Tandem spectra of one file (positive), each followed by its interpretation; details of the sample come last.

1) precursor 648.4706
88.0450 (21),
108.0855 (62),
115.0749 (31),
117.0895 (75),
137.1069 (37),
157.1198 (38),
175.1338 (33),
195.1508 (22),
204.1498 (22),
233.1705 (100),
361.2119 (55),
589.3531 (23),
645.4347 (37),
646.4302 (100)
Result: Low-mass fragments fit 137.1069 C8H13N2+. No formula scored well. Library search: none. Retention time: 8.9 min.

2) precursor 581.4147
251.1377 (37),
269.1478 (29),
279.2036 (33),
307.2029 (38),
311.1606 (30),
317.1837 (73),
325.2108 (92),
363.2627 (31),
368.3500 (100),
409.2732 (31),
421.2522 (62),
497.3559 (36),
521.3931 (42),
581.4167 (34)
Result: Losses from the precursor: C2H4O2 to 521.3931. No formula scored well. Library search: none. Retention time: 9.0 min.

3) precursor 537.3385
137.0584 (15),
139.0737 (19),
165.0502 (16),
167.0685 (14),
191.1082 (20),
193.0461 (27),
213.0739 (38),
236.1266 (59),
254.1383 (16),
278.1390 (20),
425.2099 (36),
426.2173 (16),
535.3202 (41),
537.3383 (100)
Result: No formula scored well. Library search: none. Retention time: 9.2 min.

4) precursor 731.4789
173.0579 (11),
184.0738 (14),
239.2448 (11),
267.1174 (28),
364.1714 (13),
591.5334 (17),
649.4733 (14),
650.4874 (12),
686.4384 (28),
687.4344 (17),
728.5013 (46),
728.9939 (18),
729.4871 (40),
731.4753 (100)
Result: No formula scored well. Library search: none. Retention time: 9.4 min.

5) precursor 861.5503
415.1748 (100),
416.1754 (29),
471.2383 (84),
472.2387 (27),
527.2997 (94) (C24H48O10P+),
528.3010 (39),
563.2250 (32) (C25H40O12P+),
581.2365 (37) (C25H42O13P+),
582.2387 (20),
583.3599 (16) (C28H56O10P+),
619.2884 (32) (C29H48O12P+),
637.2980 (20) (C29H50O13P+),
675.3517 (21) (C33H56O12P+ (C12H26O lost)),
732.4241 (15)
Result: Tentative composition C45H82O13P+. Another ion of the same compound would help confirm this. Retention time: 9.5 min.

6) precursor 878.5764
216.1658 (26),
415.1717 (35),
471.2339 (41),
472.2382 (26),
527.2950 (100) (C24H48O10P+),
528.2991 (28),
563.2294 (36),
577.5175 (29) (C37H69O4+),
581.2383 (52) (C25H42O13P+),
582.2360 (35),
637.3052 (34),
693.3603 (35) (C33H58O13P+ (C12H27N lost)),
731.4311 (37),
749.4379 (27)
Result: Tentative composition C45H85NO13P+. A better scan would help confirm this. Retention time: 9.5 min.

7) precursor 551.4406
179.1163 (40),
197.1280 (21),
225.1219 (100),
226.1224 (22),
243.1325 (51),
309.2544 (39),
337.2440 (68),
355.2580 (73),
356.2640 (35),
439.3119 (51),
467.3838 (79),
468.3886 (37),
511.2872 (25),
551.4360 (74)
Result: Tentative formulas, best first: C32H59N2O5+ (71% of fragment height). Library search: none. Retention time: 9.9 min.

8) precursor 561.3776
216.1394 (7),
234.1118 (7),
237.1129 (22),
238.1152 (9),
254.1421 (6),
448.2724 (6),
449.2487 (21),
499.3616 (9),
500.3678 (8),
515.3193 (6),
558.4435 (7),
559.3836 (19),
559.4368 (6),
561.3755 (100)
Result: No formula scored well. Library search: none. Retention time: 10.0 min.

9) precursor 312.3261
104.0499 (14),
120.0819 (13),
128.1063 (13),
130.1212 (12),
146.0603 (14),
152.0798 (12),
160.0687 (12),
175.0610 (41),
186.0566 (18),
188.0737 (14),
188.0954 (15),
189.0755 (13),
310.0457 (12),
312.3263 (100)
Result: Tentative composition C20H42NO+. A better scan would help confirm this. Retention time: 10.0 min.

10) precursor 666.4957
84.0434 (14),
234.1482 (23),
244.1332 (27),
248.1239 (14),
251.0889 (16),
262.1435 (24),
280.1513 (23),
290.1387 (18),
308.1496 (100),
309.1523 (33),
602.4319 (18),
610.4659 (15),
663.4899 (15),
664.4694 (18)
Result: No formula scored well. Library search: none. Retention time: 10.3 min.

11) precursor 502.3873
173.1262 (8),
181.0979 (10),
199.1138 (18),
217.1199 (9) (C14H17O2+),
245.1135 (20),
260.1274 (45) (C15H18NO3+),
261.1276 (15) (C19H17O+),
278.1378 (33) (C15H20NO4+),
279.1393 (21),
372.2522 (26) (C23H34NO3+ (C8H18O lost)),
390.2626 (100) (C23H36NO4+ (C8H16 lost)),
391.2684 (23),
399.2375 (10),
502.3885 (49) (precursor)
Result: Tentative composition C31H52NO4+. A better scan would help confirm this. Retention time: 10.5 min.

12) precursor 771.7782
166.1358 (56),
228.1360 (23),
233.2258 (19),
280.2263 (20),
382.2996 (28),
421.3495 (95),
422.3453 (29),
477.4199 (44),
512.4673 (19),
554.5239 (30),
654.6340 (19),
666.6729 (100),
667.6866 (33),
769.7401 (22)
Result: No formula scored well. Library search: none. Retention time: 11.6 min.

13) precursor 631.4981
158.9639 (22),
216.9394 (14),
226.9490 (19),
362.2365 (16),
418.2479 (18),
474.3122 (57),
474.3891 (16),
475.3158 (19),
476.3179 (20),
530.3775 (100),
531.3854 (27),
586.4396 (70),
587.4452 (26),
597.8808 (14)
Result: Losses from the precursor: C2H7N to 586.4396. No formula scored well. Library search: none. Retention time: 11.9 min.

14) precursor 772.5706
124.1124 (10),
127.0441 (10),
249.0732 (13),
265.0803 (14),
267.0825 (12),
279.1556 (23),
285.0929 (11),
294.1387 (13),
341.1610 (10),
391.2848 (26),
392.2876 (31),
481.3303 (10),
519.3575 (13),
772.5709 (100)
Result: Low-mass fragments fit 124.1124 C8H14N+. No formula scored well. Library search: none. Retention time: 12.3 min.

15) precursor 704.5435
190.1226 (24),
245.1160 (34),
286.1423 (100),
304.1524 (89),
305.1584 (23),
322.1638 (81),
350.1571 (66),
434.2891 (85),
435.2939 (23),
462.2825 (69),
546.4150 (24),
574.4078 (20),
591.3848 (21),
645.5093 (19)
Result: Tentative formulas, best first: C42H74NO7+ (89% of fragment height). The first would be C42H73NO7 as [M+H]+. Assuming C42H74NO7+: peaks explained: 645.5093 C40H69O6+, 574.4078 C34H56NO6+, 546.4150 C33H56NO5+, 462.2825 C26H40NO6+, 434.2891 C25H40NO5+, 350.1571 C18H24NO6+, 322.1638 C17H24NO5+, 304.1524 C17H22NO4+, 286.1423 C17H20NO3+, 245.1160 C15H17O3+, 190.1226 C12H16NO+. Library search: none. Retention time: 12.8 min.

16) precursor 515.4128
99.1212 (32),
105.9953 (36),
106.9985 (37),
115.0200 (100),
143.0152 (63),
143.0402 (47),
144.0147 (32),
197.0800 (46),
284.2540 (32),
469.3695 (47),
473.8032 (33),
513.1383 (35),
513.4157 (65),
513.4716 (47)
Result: Tentative composition C30H59O4S+. Retention time: 12.9 min.

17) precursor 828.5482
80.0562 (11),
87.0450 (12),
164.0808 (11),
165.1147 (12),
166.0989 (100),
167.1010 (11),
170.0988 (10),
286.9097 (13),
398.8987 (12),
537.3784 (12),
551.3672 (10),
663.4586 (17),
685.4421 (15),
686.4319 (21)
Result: Low-mass fragments fit 87.0450 C4H7O2+. No formula scored well. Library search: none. Retention time: 13.1 min.

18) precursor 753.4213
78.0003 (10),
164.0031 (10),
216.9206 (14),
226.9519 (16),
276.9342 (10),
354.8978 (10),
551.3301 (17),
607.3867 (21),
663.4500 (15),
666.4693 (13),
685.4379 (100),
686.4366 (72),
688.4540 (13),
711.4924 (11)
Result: No formula scored well. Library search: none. Retention time: 13.2 min.

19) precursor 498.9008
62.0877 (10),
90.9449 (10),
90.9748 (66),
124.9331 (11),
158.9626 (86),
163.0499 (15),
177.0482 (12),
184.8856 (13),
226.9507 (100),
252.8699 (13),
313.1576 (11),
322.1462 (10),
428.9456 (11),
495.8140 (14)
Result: Likely inorganic or metal-containing ion. A better scan would help confirm this. Retention time: 13.2 min.

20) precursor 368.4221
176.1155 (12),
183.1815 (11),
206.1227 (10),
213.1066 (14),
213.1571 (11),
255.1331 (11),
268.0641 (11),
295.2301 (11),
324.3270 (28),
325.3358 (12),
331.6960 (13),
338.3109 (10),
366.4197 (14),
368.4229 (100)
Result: Tentative composition C25H54N+. A better scan would help confirm this. Much of the strong signal is not assigned to this ion. Retention time: 13.2 min.

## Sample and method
Sample origin: Staphylococcus aureus
Instrument: maXis
Study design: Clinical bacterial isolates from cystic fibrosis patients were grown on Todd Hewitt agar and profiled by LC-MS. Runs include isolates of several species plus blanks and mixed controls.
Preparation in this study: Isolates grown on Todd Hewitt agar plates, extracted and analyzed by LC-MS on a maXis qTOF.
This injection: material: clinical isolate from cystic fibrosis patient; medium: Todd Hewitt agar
Project: CF Strains Todd Hewitt Agar
